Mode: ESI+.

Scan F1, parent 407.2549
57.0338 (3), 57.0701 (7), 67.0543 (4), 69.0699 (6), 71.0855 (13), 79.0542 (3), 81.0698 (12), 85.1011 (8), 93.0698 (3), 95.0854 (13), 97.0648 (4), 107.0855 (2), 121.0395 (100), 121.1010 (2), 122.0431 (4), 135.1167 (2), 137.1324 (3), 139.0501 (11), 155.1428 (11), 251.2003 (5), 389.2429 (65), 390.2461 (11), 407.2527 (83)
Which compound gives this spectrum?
Ion C22H35N2O5+, likely [M+H]+ of C22H34N2O5; structure open. (p = 0.81). Elutes at 5.6 min.
Structure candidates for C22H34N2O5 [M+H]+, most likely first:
- O=C(O)CCCCCCCCCCCCCCC(=O)Nc1ncccc1C(=O)O (in silico) 18%
- not listed 82%
Peak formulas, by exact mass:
- m/z 57.0701 C4H9+
- m/z 69.0699 C5H9+
- m/z 71.0855 C5H11+
- m/z 81.0698 C6H9+
- m/z 85.1011 C6H13+
- m/z 95.0854 C7H11+
- m/z 121.0395 C6H5N2O+
- m/z 139.0501 C6H7N2O2+
- m/z 155.1428 C10H19O+
- m/z 251.2003 C16H27O2+
- m/z 389.2429 C22H33N2O4+ loss of H2O
- m/z 407.2527 C22H35N2O5+ precursor

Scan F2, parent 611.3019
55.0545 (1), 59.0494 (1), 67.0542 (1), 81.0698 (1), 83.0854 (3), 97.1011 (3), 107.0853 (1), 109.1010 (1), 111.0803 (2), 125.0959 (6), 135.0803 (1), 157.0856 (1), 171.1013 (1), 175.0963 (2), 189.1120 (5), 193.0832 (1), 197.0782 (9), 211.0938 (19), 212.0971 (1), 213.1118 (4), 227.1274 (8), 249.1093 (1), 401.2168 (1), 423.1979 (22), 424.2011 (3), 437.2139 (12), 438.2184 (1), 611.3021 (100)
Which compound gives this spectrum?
Ion formula probably C29H48NaO12+. Elutes at 5.6 min.
Peak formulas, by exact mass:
- m/z 83.0854 C6H11+
- m/z 97.1011 C7H13+
- m/z 107.0853 C8H11+
- m/z 111.0803 C7H11O+
- m/z 125.0959 C8H13O+
- m/z 157.0856 C8H13O3+
- m/z 175.0963 C8H15O4+
- m/z 189.1120 C9H17O4+
- m/z 197.0782 C8H14NaO4+
- m/z 211.0938 C9H16NaO4+
- m/z 213.1118 C11H17O4+
- m/z 227.1274 C12H19O4+
- m/z 249.1093 C12H18NaO4+
- m/z 401.2168 C20H33O8+
- m/z 423.1979 C20H32NaO8+
- m/z 437.2139 C21H34NaO8+
- m/z 611.3021 C29H48NaO12+ precursor

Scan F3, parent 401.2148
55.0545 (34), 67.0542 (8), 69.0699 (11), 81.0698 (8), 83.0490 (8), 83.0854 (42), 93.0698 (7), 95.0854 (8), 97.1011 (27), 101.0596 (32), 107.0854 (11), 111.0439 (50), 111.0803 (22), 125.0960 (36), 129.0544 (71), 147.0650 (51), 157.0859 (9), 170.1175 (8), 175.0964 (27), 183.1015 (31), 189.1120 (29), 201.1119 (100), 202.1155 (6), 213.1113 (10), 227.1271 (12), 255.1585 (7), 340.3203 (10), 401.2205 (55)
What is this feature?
The ion at 201.1119 would be the monomer if this is a proton-bound dimer. By mass alone: 170.1175 C9H16NO2+, 157.0859 C8H13O3+, 147.0650 C6H11O4+, 129.0544 C6H9O3+, 125.0960 C8H13O+, 111.0803 C7H11O+, 111.0439 C6H7O2+, 107.0854 C8H11+, 101.0596 C5H9O2+, 97.1011 C7H13+, 95.0854 C7H11+, 93.0698 C7H9+, 83.0854 C6H11+, 83.0490 C5H7O+, 81.0698 C6H9+, 69.0699 C5H9+, 67.0542 C5H7+, 55.0545 C4H7+. Formula: undetermined. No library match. Elutes at 5.6 min.

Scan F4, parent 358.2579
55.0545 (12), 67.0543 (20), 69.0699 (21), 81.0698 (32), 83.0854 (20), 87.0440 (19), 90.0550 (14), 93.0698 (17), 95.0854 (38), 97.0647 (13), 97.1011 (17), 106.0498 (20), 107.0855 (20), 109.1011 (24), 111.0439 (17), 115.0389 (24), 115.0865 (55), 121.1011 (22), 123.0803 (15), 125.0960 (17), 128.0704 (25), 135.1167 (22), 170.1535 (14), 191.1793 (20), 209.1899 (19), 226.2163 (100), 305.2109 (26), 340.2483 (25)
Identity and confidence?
Ion C19H36NO5+, likely [M+H]+ of C19H35NO5; structure open. (p = 0.81). Elutes at 5.6 min.
Peak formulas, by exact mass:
- m/z 55.0545 C4H7+
- m/z 67.0543 C5H7+
- m/z 69.0699 C5H9+
- m/z 81.0698 C6H9+
- m/z 83.0854 C6H11+
- m/z 87.0440 C4H7O2+
- m/z 90.0550 C3H8NO2+
- m/z 93.0698 C7H9+
- m/z 95.0854 C7H11+
- m/z 97.0647 C6H9O+
- m/z 97.1011 C7H13+
- m/z 106.0498 C3H8NO3+
- m/z 107.0855 C8H11+
- m/z 109.1011 C8H13+
- m/z 111.0439 C6H7O2+
- m/z 115.0389 C5H7O3+
- m/z 121.1011 C9H13+
- m/z 123.0803 C8H11O+
- m/z 125.0960 C8H13O+
- m/z 128.0704 C6H10NO2+
- m/z 135.1167 C10H15+
- m/z 170.1535 C10H20NO+
- m/z 191.1793 C14H23+
- m/z 209.1899 C14H25O+
- m/z 226.2163 C14H28NO+
- m/z 305.2109 C19H29O3+ loss of 2 H2O + NH3
- m/z 340.2483 C19H34NO4+ loss of H2O

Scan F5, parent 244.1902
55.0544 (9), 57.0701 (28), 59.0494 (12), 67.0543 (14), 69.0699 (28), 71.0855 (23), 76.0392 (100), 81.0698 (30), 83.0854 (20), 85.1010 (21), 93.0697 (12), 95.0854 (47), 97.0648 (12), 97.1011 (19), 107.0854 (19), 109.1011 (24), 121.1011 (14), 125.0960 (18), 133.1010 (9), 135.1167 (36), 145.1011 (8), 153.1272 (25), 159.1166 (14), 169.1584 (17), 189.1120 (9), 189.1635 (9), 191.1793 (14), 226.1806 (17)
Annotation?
Tentatively N-Undecanoylglycine, CCCCCCCCCCC(=O)NCC(=O)O or a related isomer (C13H25NO3, [M+H]+). Class: Carboxylic acids and derivatives. (p = 0.50). Elutes at 5.6 min.
Structure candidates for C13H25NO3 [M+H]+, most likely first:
- N-Undecanoylglycine, CCCCCCCCCCC(=O)NCC(=O)O 13%
- not listed 87%
Peak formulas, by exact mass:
- m/z 55.0544 C4H7+
- m/z 57.0701 C4H9+
- m/z 59.0494 C3H7O+
- m/z 67.0543 C5H7+
- m/z 69.0699 C5H9+
- m/z 71.0855 C5H11+
- m/z 76.0392 C2H6NO2+
- m/z 81.0698 C6H9+
- m/z 83.0854 C6H11+
- m/z 85.1010 C6H13+
- m/z 93.0697 C7H9+
- m/z 95.0854 C7H11+
- m/z 97.0648 C6H9O+
- m/z 97.1011 C7H13+
- m/z 107.0854 C8H11+
- m/z 109.1011 C8H13+
- m/z 121.1011 C9H13+
- m/z 125.0960 C8H13O+
- m/z 133.1010 C10H13+
- m/z 135.1167 C10H15+
- m/z 145.1011 C11H13+ loss of C2H13NO3
- m/z 153.1272 C10H17O+ loss of C3H9NO2
- m/z 159.1166 C12H15+ loss of CH11NO3
- m/z 169.1584 C11H21O+ loss of C2H5NO2
- m/z 226.1806 C13H24NO2+ loss of H2O

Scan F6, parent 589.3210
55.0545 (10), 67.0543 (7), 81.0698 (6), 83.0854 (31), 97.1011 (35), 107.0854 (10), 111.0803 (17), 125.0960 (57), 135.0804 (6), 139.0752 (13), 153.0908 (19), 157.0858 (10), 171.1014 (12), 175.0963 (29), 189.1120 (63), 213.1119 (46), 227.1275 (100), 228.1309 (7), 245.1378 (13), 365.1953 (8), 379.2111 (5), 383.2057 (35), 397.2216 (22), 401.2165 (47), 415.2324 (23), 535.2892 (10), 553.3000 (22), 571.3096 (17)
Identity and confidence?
Ion formula probably C29H49O12+. Elutes at 5.6 min.
Peak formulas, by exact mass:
- m/z 55.0545 C4H7+
- m/z 67.0543 C5H7+
- m/z 81.0698 C6H9+
- m/z 83.0854 C6H11+
- m/z 97.1011 C7H13+
- m/z 107.0854 C8H11+
- m/z 111.0803 C7H11O+
- m/z 125.0960 C8H13O+
- m/z 135.0804 C9H11O+
- m/z 139.0752 C8H11O2+
- m/z 153.0908 C9H13O2+
- m/z 157.0858 C8H13O3+
- m/z 171.1014 C9H15O3+
- m/z 175.0963 C8H15O4+
- m/z 189.1120 C9H17O4+
- m/z 213.1119 C11H17O4+
- m/z 227.1275 C12H19O4+
- m/z 245.1378 C12H21O5+
- m/z 365.1953 C20H29O6+
- m/z 379.2111 C21H31O6+
- m/z 383.2057 C20H31O7+
- m/z 397.2216 C21H33O7+
- m/z 401.2165 C20H33O8+
- m/z 415.2324 C21H35O8+
- m/z 535.2892 C29H43O9+ loss of 3 H2O
- m/z 553.3000 C29H45O10+ loss of 2 H2O
- m/z 571.3096 C29H47O11+ loss of H2O

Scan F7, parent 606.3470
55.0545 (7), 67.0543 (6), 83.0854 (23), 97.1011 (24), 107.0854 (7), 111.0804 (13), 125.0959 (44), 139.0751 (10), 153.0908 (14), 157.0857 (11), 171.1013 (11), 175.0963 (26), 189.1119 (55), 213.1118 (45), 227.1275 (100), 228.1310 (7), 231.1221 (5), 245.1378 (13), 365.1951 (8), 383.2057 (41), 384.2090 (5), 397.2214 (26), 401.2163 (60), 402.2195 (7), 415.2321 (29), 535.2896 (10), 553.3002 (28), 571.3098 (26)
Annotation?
Ion formula probably C29H52NO12+. Elutes at 5.6 min.
Peak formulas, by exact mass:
- m/z 55.0545 C4H7+
- m/z 67.0543 C5H7+
- m/z 83.0854 C6H11+
- m/z 97.1011 C7H13+
- m/z 107.0854 C8H11+
- m/z 111.0804 C7H11O+
- m/z 125.0959 C8H13O+
- m/z 139.0751 C8H11O2+
- m/z 153.0908 C9H13O2+
- m/z 157.0857 C8H13O3+
- m/z 171.1013 C9H15O3+
- m/z 175.0963 C8H15O4+
- m/z 189.1119 C9H17O4+
- m/z 213.1118 C11H17O4+
- m/z 227.1275 C12H19O4+
- m/z 231.1221 C11H19O5+
- m/z 245.1378 C12H21O5+
- m/z 383.2057 C20H31O7+
- m/z 397.2214 C21H33O7+
- m/z 401.2163 C20H33O8+
- m/z 415.2321 C21H35O8+
- m/z 535.2896 C29H43O9+ loss of H9NO3
- m/z 553.3002 C29H45O10+ loss of 2 H2O + NH3
- m/z 571.3098 C29H47O11+ loss of H2O + NH3

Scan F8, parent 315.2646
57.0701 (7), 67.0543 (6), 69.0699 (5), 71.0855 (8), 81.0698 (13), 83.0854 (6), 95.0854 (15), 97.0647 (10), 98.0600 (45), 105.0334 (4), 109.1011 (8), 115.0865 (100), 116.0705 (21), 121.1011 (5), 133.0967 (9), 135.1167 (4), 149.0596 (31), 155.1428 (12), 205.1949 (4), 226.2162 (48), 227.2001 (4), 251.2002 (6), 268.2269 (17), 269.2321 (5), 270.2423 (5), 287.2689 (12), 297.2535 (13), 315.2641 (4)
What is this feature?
Ion C17H35N2O3+, likely [M+H]+ of C17H34N2O3; structure open. (p = 0.76). Elutes at 5.6 min.
Peak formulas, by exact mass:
- m/z 57.0701 C4H9+
- m/z 67.0543 C5H7+
- m/z 69.0699 C5H9+
- m/z 71.0855 C5H11+
- m/z 81.0698 C6H9+
- m/z 83.0854 C6H11+
- m/z 95.0854 C7H11+
- m/z 97.0647 C6H9O+
- m/z 98.0600 C5H8NO+
- m/z 105.0334 C7H5O+
- m/z 109.1011 C8H13+
- m/z 115.0865 C5H11N2O+
- m/z 116.0705 C5H10NO2+
- m/z 121.1011 C9H13+
- m/z 133.0967 C5H13N2O2+
- m/z 135.1167 C10H15+
- m/z 149.0596 C9H9O2+
- m/z 155.1428 C10H19O+
- m/z 205.1949 C15H25+
- m/z 226.2162 C14H28NO+ loss of C3H7NO2
- m/z 227.2001 C14H27O2+ loss of C3H8N2O
- m/z 251.2002 C16H27O2+ loss of CH8N2O
- m/z 268.2269 C16H30NO2+ loss of CH5NO
- m/z 270.2423 C16H32NO2+ loss of CH3NO
- m/z 287.2689 C16H35N2O2+ loss of CO
- m/z 297.2535 C17H33N2O2+ loss of H2O
- m/z 315.2641 C17H35N2O3+ precursor

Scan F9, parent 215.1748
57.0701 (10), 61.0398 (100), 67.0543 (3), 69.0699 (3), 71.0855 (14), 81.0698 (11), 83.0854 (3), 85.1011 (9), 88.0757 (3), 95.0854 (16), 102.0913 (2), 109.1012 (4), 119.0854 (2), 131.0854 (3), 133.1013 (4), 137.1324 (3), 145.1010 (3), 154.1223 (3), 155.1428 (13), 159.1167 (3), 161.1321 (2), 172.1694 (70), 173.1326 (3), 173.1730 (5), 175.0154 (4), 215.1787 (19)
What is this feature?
Likely N-carbamoyldecanamide, CCCCCCCCCC(=O)NC(N)=O (C11H22N2O2, [M+H]+). (p = 0.75). Elutes at 5.6 min.
Structure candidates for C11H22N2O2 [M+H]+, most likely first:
- N-carbamoyldecanamide, CCCCCCCCCC(=O)NC(N)=O 75%
- not listed 25%
Peak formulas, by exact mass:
- m/z 57.0701 C4H9+ (piece *CCCC)
- m/z 71.0855 C5H11+ (piece *CCCCC)
- m/z 81.0698 C6H9+
- m/z 85.1011 C6H13+ (piece *CCCCCC)
- m/z 95.0854 C7H11+
- m/z 155.1428 C10H19O+ (piece *C(=O)CCCCCCCCC)
- m/z 172.1694 C10H22NO+ loss of HNCO

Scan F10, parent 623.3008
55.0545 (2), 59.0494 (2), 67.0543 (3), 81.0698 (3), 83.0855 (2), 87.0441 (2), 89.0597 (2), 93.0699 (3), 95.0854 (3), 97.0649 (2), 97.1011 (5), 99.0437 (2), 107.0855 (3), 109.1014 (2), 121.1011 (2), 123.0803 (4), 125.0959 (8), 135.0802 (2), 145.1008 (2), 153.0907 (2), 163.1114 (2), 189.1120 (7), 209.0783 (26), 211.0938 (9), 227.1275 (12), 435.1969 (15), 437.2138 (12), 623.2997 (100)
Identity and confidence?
Ion C30H48NaO12+, likely [M+Na]+ of C30H48O12; structure open. Another ion of the same compound would help confirm this. (p = 0.79). Elutes at 5.7 min.
Peak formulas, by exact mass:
- m/z 55.0545 C4H7+
- m/z 59.0494 C3H7O+
- m/z 67.0543 C5H7+
- m/z 81.0698 C6H9+
- m/z 83.0855 C6H11+
- m/z 87.0441 C4H7O2+
- m/z 89.0597 C4H9O2+
- m/z 93.0699 C7H9+
- m/z 95.0854 C7H11+
- m/z 97.0649 C6H9O+
- m/z 97.1011 C7H13+
- m/z 99.0437 C5H7O2+
- m/z 107.0855 C8H11+
- m/z 109.1014 C8H13+
- m/z 121.1011 C9H13+
- m/z 123.0803 C8H11O+
- m/z 125.0959 C8H13O+
- m/z 135.0802 C9H11O+
- m/z 145.1008 C11H13+
- m/z 153.0907 C9H13O2+
- m/z 163.1114 C11H15O+
- m/z 189.1120 C9H17O4+
- m/z 209.0783 C9H14NaO4+
- m/z 211.0938 C9H16NaO4+
- m/z 227.1275 C12H19O4+
- m/z 435.1969 C21H32NaO8+
- m/z 437.2138 C21H34NaO8+
- m/z 623.2997 C30H48NaO12+ precursor

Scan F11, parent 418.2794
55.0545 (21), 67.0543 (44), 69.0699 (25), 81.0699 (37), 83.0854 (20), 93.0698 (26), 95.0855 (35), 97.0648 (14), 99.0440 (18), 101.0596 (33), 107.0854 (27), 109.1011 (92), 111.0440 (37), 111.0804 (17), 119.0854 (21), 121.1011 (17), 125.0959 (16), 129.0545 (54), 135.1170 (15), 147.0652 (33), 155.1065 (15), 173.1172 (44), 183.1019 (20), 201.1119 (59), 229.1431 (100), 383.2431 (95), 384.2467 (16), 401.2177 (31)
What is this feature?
Ion formula probably C21H40NO7+. (p = 0.56). Elutes at 5.7 min.
Peak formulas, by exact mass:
- m/z 55.0545 C4H7+
- m/z 67.0543 C5H7+
- m/z 69.0699 C5H9+
- m/z 81.0699 C6H9+
- m/z 83.0854 C6H11+
- m/z 93.0698 C7H9+
- m/z 95.0855 C7H11+
- m/z 97.0648 C6H9O+
- m/z 99.0440 C5H7O2+
- m/z 101.0596 C5H9O2+
- m/z 107.0854 C8H11+
- m/z 109.1011 C8H13+
- m/z 111.0440 C6H7O2+
- m/z 111.0804 C7H11O+
- m/z 119.0854 C9H11+
- m/z 121.1011 C9H13+
- m/z 125.0959 C8H13O+
- m/z 129.0545 C6H9O3+
- m/z 135.1170 C10H15+
- m/z 147.0652 C6H11O4+
- m/z 155.1065 C9H15O2+
- m/z 173.1172 C9H17O3+
- m/z 183.1019 C10H15O3+
- m/z 201.1119 C10H17O4+
- m/z 229.1431 C12H21O4+
- m/z 383.2431 C21H35O6+ loss of H2O + NH3

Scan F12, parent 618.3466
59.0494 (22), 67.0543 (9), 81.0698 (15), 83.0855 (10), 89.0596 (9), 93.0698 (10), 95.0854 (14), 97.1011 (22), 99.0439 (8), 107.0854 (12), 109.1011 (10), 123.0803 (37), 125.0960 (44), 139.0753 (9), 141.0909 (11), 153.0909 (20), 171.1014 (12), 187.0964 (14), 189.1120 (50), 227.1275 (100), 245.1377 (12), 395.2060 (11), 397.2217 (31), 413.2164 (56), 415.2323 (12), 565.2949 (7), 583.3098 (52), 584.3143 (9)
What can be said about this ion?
Ion formula probably C30H52NO12+. Another ion of the same compound would help confirm this. (p = 0.73). Elutes at 5.7 min.
Peak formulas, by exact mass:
- m/z 59.0494 C3H7O+
- m/z 67.0543 C5H7+
- m/z 81.0698 C6H9+
- m/z 83.0855 C6H11+
- m/z 89.0596 C4H9O2+
- m/z 93.0698 C7H9+
- m/z 95.0854 C7H11+
- m/z 97.1011 C7H13+
- m/z 99.0439 C5H7O2+
- m/z 107.0854 C8H11+
- m/z 109.1011 C8H13+
- m/z 123.0803 C8H11O+
- m/z 125.0960 C8H13O+
- m/z 139.0753 C8H11O2+
- m/z 141.0909 C8H13O2+
- m/z 153.0909 C9H13O2+
- m/z 171.1014 C9H15O3+
- m/z 187.0964 C9H15O4+
- m/z 189.1120 C9H17O4+
- m/z 227.1275 C12H19O4+
- m/z 245.1377 C12H21O5+
- m/z 395.2060 C21H31O7+
- m/z 397.2217 C21H33O7+
- m/z 413.2164 C21H33O8+
- m/z 415.2323 C21H35O8+
- m/z 583.3098 C30H47O11+ loss of H2O + NH3

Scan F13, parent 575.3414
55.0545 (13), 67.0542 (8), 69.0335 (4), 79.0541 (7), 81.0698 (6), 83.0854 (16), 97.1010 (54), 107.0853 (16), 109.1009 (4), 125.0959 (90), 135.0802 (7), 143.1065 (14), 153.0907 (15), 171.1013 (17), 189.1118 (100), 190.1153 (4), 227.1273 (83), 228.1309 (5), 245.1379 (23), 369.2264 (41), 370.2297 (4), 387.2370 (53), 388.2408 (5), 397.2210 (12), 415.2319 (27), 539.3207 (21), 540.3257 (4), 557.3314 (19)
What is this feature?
Ion formula probably C29H51O11+. Elutes at 5.7 min.
Peak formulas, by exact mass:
- m/z 55.0545 C4H7+
- m/z 67.0542 C5H7+
- m/z 79.0541 C6H7+
- m/z 81.0698 C6H9+
- m/z 83.0854 C6H11+
- m/z 97.1010 C7H13+
- m/z 107.0853 C8H11+
- m/z 109.1009 C8H13+
- m/z 125.0959 C8H13O+
- m/z 135.0802 C9H11O+
- m/z 143.1065 C8H15O2+
- m/z 153.0907 C9H13O2+
- m/z 171.1013 C9H15O3+
- m/z 189.1118 C9H17O4+
- m/z 227.1273 C12H19O4+
- m/z 245.1379 C12H21O5+
- m/z 369.2264 C20H33O6+
- m/z 387.2370 C20H35O7+
- m/z 397.2210 C21H33O7+
- m/z 415.2319 C21H35O8+
- m/z 539.3207 C29H47O9+ loss of 2 H2O
- m/z 557.3314 C29H49O10+ loss of H2O

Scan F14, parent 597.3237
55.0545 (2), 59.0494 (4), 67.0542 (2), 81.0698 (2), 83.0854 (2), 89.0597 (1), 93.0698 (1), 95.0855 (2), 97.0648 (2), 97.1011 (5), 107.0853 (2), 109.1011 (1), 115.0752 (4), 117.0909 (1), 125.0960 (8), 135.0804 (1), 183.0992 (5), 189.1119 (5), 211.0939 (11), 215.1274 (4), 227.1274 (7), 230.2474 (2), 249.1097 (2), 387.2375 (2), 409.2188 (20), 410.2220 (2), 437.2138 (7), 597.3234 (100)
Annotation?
Ion formula probably C29H50NaO11+. Elutes at 5.7 min.
Peak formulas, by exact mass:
- m/z 55.0545 C4H7+
- m/z 59.0494 C3H7O+
- m/z 67.0542 C5H7+
- m/z 81.0698 C6H9+
- m/z 83.0854 C6H11+
- m/z 89.0597 C4H9O2+
- m/z 93.0698 C7H9+
- m/z 95.0855 C7H11+
- m/z 97.0648 C6H9O+
- m/z 97.1011 C7H13+
- m/z 107.0853 C8H11+
- m/z 109.1011 C8H13+
- m/z 115.0752 C6H11O2+
- m/z 117.0909 C6H13O2+
- m/z 125.0960 C8H13O+
- m/z 135.0804 C9H11O+
- m/z 183.0992 C8H16NaO3+
- m/z 189.1119 C9H17O4+
- m/z 211.0939 C9H16NaO4+
- m/z 215.1274 C11H19O4+
- m/z 227.1274 C12H19O4+
- m/z 249.1097 C12H18NaO4+
- m/z 387.2375 C20H35O7+
- m/z 409.2188 C20H34NaO7+
- m/z 437.2138 C21H34NaO8+
- m/z 597.3234 C29H50NaO11+ precursor

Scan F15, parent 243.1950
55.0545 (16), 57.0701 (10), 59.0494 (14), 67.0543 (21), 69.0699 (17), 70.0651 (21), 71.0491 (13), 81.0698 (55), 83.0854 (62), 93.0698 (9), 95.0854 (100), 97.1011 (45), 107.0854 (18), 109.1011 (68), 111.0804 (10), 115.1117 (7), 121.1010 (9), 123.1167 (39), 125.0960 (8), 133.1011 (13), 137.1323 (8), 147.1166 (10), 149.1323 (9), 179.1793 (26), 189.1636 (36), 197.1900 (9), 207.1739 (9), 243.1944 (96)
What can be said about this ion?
Neutral losses: 3 H2O to 189.1636, CH2O2 + H2O to 179.1793. By mass alone: 137.1323 C10H17+, 125.0960 C8H13O+, 123.1167 C9H15+, 115.1117 C7H15O+, 111.0804 C7H11O+, 109.1011 C8H13+, 97.1011 C7H13+, 95.0854 C7H11+, 83.0854 C6H11+, 81.0698 C6H9+, 71.0491 C4H7O+, 69.0699 C5H9+, 67.0543 C5H7+, 59.0494 C3H7O+, 57.0701 C4H9+, 55.0545 C4H7+. Formula: undetermined. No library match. Elutes at 5.7 min.

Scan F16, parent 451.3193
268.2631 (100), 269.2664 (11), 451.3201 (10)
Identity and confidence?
Ion C22H47N2O5S+, likely [M+H]+ of C22H46N2O5S; structure open. (p = 0.79). Elutes at 5.7 min.
Structure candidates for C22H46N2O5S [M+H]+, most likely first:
- CCCCCCCCCCCCCC(=O)NCCC[N+](C)(C)CC(O)CS(=O)(=O)[O-] 49%
- not listed 51%
Peak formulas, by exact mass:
- m/z 268.2631 C17H34NO+
- m/z 451.3201 C22H47N2O5S+ precursor

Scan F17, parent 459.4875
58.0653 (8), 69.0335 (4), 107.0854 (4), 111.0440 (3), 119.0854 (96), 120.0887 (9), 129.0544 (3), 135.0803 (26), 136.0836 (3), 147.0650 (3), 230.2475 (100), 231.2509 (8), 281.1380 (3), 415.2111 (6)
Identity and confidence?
Ion formula probably C28H63N2O2+. Elutes at 5.7 min.

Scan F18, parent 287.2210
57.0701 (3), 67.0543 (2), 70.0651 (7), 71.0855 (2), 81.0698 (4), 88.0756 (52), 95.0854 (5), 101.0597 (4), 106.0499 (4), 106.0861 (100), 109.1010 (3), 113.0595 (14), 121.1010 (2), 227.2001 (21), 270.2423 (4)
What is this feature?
Ion formula probably C16H31O4+. Much of the strong signal is not assigned to this ion. Elutes at 5.7 min.

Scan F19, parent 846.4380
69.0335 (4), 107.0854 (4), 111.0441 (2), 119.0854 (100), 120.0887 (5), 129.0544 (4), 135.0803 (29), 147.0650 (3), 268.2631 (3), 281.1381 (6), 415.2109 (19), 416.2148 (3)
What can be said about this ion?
By mass alone: 135.0803 C9H11O+, 119.0854 C9H11+. Formula: undetermined. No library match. Elutes at 5.8 min.

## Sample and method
Source given for the study: built environment
MS platform: Q Exactive
Method: C18 positive ESI Q Exactive Plus
Extract: 50% ethanol
Setting: office building
Material: metal surface swab
Surface location: stair_handrail
Dataset: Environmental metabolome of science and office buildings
Tags: built environment
MassIVE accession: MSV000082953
